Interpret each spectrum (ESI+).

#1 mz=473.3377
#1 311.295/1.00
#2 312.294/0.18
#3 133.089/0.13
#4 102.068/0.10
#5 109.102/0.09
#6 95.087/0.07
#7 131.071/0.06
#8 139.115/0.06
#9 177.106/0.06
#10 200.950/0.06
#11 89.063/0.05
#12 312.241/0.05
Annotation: Fragments with one fitting formula: 109.102 C8H13+, 95.087 C7H11+. No confident formula. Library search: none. RT 9.0 min.

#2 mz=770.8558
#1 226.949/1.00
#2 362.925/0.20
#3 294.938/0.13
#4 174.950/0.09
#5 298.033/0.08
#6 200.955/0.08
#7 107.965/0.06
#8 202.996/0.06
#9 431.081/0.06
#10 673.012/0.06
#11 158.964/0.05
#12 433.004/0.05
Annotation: Likely salt cluster ion: C11H7O18F6Na10+. Estimated probability 0.90. RT 12.4 min.

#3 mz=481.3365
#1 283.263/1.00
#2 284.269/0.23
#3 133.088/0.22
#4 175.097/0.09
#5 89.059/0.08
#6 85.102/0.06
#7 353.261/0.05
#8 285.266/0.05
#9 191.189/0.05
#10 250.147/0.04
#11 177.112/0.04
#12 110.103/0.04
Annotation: Fragments with one fitting formula: 89.059 C4H9O2+, 85.102 C6H13+. No confident formula. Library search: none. RT 8.3 min.

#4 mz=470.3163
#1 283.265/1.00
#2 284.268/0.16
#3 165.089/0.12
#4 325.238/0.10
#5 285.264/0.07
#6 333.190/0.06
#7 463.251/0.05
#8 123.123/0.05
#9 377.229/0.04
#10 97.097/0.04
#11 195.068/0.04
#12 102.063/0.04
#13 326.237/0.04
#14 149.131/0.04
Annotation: Tentative composition C22H48NO7S+. Estimated probability 0.55. RT 8.3 min.
Ranked candidates for C22H44O7S [M+NH4]+: CCCCCCCCCCCCCCCC(=O)OCCOCCOCCS(=O)(=O)O (in silico): 22%; other: 78%
Peaks: 325.238: C19H33O4+ loss of C3H15NO3S; 285.264: C18H37S+ loss of C4H11NO7; 283.265: C18H35O2+ loss of C4H13NO5S; 195.068: C7H15O4S+; 165.089: C10H13O2+

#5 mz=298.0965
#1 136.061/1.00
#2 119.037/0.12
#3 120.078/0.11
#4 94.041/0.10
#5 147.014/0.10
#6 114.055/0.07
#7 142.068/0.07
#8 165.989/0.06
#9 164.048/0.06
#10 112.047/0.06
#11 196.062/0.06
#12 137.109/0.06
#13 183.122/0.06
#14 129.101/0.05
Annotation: Likely 5'-methylthioadenosine, CSCC1OC(n2cnc3c(N)ncnc32)C(O)C1O or a close isomer (C11H15N5O3S, [M+H]+). Likely class: 5'-deoxyribonucleosides. Estimated probability 0.85. RT 1.3 min.
Ranked candidates for C11H15N5O3S [M+H]+: 5'-methylthioadenosine, CSCC1OC(n2cnc3c(N)ncnc32)C(O)C1O: 48%; other: 52%
Peaks: 196.062: C10H6N5+ loss of CH10O3S; 183.122: C8H15N4O+ loss of C3HNO2S; 164.048: C4H10N3O2S+ loss of C7H6N2O; 142.068: C7H12NS+ loss of C4H4N4O3; 136.061: C5H6N5+ loss of C6H10O3S; 114.055: C5H8NO2+ loss of C6H8N4OS; 94.041: C4H4N3+

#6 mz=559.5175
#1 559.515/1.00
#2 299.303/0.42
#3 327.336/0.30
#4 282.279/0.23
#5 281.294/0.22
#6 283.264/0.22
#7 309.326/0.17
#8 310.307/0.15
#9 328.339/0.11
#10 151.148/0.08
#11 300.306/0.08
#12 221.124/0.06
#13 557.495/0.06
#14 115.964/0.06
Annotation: Tentatively N-[2-(hexadecanoylamino)ethyl]hexadecanamide, CCCCCCCCCCCCCCCC(=O)NCCNC(=O)CCCCCCCCCCCCCCC or a related isomer (C34H68N2O2, [M+Na]+). Another ion of the same compound would help confirm this. Estimated probability 0.54. RT 10.8 min.
Peaks: 559.515: C34H68N2NaO2+ (precursor); 327.336: C20H43N2O+; 310.307: C20H40NO+; 309.326: C20H41N2+; 299.303: C18H39N2O+; 283.264: C18H35O2+; 282.279: C18H36NO+; 281.294: C18H37N2+; 221.124: C10H18N2NaO2+; 151.148: C11H19+

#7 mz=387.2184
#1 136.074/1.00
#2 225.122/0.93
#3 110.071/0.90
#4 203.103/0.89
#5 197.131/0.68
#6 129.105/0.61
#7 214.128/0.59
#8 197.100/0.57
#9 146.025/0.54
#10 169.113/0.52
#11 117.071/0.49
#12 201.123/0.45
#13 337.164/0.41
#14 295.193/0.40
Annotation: No confident formula. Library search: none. RT 3.3 min.

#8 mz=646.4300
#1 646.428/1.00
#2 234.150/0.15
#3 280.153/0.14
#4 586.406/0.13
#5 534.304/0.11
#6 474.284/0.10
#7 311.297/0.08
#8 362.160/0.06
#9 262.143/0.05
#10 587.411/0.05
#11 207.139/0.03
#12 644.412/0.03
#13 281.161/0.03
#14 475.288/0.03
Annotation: Precursor loses C2H4O2 to 586.406. Candidate ion formulas, none certain: C37H60NO8+ (score 0.15, explains 90%). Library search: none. RT 9.5 min.

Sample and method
Mass spectrometer: maXis
Treatment: Leucochoic acid
Setting: bioreactor
Time: 0 h
Project: Bile Acid Bioreactor Samples
MassIVE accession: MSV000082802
